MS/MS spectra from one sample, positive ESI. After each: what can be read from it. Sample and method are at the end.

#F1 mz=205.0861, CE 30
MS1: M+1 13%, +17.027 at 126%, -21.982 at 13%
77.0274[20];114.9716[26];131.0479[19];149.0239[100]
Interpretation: Tentative composition C12H13O3+. Confidence 0.83. Retention 3.3 min.
Annotated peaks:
  149.0239: C8H5O3+ (C4H8 lost)

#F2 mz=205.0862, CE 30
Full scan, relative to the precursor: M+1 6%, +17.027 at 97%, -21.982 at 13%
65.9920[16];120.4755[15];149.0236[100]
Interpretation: Ion formula C12H13O3+; adduct and structure open. A better scan would help confirm this. Confidence 0.98. Retention 3.4 min.
Annotated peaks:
  149.0236: C8H5O3+ (C4H8 lost)
Structure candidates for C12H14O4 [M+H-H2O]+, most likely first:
  Monobutyl phthalate, CCCCOC(=O)c1ccccc1C(=O)O (0.13)
  something else (0.87)

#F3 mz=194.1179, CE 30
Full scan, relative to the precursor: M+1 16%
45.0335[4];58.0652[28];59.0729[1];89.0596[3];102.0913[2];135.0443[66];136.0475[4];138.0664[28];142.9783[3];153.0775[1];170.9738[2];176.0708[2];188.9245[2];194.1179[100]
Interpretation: Tentatively (4-carboxyphenyl)methyl-trimethylazanium, C[N+](C)(C)Cc1ccc(C(=O)O)cc1 (C11H16NO2, [M]+). Confidence 0.54. Retention 3.3 min.
Annotated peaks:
  45.0335: C2H5O+
  58.0652: C3H8N+
  135.0443: C8H7O2+ (C3H9N lost)
  194.1179: C11H16NO2+ (precursor)
Structure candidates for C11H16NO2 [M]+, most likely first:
  (4-carboxyphenyl)methyl-trimethylazanium, C[N+](C)(C)Cc1ccc(C(=O)O)cc1 (0.54)
  (3-carboxyphenyl)methyl-trimethylazanium, C[N+](C)(C)Cc1cccc(C(=O)O)c1 (0.06)
  something else (0.40)

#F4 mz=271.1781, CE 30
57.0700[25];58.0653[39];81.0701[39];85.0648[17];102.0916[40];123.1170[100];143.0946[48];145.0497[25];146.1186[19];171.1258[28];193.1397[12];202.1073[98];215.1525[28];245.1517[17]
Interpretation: Fragments with one fitting formula: 123.1170 C9H15+, 102.0916 C5H12NO+, 85.0648 C5H9O+, 81.0701 C6H9+, 58.0653 C3H8N+, 57.0700 C4H9+. No formula scored well. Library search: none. The spectrum may be mixed. Retention 3.4 min.

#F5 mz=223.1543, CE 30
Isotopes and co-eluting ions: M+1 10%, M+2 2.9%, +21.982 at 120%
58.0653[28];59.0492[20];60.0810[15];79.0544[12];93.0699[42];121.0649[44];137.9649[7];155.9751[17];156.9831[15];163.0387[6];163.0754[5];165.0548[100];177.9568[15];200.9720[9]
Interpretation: Tentative composition C10H23O5+. Much of the strong signal is not assigned to this ion. Retention 3.4 min.

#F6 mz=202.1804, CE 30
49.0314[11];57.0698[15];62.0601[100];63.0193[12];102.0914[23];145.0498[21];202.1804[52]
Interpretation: [M+H]+ of C11H23NO2, probably 4-Hydroxy-1-(2-hydroxyethyl)-2,2,6,6-tetramethylpiperidine, CC1(C)CC(O)CC(C)(C)N1CCO. Confidence 0.80. Retention 3.4 min.
Annotated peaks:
  57.0698: C4H9+
  62.0601: C2H8NO+
  102.0914: C5H12NO+
  202.1804: C11H24NO2+ (precursor)
Structure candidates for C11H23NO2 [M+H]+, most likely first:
  4-Hydroxy-1-(2-hydroxyethyl)-2,2,6,6-tetramethylpiperidine, CC1(C)CC(O)CC(C)(C)N1CCO (0.80)
  something else (0.20)

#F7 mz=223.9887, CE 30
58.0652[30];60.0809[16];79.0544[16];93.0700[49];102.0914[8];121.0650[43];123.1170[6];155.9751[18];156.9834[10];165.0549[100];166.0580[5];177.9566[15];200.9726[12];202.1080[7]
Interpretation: No formula scored well. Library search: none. The spectrum may be mixed. Retention 3.5 min.

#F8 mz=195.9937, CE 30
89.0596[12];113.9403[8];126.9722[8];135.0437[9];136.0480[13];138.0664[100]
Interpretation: Reads as inorganic or metal-containing ion. A better scan would help confirm this. Confidence 0.78. Retention 3.4 min.

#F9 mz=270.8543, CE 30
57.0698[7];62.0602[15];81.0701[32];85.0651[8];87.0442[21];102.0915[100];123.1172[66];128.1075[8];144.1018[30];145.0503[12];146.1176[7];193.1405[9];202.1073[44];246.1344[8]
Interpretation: Fragments with one fitting formula: 62.0602 C2H8NO+, 57.0698 C4H9+. No formula scored well. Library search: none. The spectrum may be mixed. Retention 3.5 min.

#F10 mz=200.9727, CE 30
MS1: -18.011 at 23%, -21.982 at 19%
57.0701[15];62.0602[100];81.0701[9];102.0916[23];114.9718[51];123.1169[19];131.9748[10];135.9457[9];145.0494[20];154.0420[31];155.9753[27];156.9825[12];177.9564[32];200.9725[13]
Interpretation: Reads as inorganic or metal-containing ion. Confidence 0.80. Retention 3.4 min.

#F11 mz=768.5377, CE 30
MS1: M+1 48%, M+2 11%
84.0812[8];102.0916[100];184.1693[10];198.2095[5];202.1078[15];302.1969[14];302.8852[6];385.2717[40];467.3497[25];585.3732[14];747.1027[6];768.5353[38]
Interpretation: Fragments with one fitting formula: 102.0916 C5H12NO+, 84.0812 C5H10N+. No formula scored well. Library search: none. Retention 3.3 min.

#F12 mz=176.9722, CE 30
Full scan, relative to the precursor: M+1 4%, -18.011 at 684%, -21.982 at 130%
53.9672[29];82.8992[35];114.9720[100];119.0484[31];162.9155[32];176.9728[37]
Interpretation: Reads as inorganic or metal-containing ion. Confidence 0.65. Retention 3.4 min.

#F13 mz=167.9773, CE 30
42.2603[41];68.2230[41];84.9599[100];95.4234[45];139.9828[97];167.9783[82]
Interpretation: Reads as inorganic or metal-containing ion. A better scan would help confirm this. Confidence 0.78. Retention 3.4 min.

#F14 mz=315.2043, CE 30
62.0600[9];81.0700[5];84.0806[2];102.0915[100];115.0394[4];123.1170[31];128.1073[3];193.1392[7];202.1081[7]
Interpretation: Fragments with one fitting formula: 123.1170 C9H15+, 102.0915 C5H12NO+, 62.0600 C2H8NO+. No formula scored well. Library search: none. Retention 3.4 min.

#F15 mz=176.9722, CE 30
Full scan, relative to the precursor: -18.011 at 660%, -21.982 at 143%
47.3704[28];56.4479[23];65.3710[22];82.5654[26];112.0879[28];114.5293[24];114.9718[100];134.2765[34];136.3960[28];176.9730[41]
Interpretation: Reads as inorganic or metal-containing ion. A better scan would help confirm this. Confidence 0.78. Retention 3.5 min.

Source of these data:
Instrument: Thermo Orbitrap Exploris 120
Sample metadata: strain: isolate B61; treatment: psychrophilic isolate inoculated, 6.5 C for 10 days; material: sterilized milk culture; group: psychrophile; method: positive ion mode; chromatography: Reversed phase; ACQUITY UPLC HSS T3 (150 x 2.1mm,1.8um)
Title: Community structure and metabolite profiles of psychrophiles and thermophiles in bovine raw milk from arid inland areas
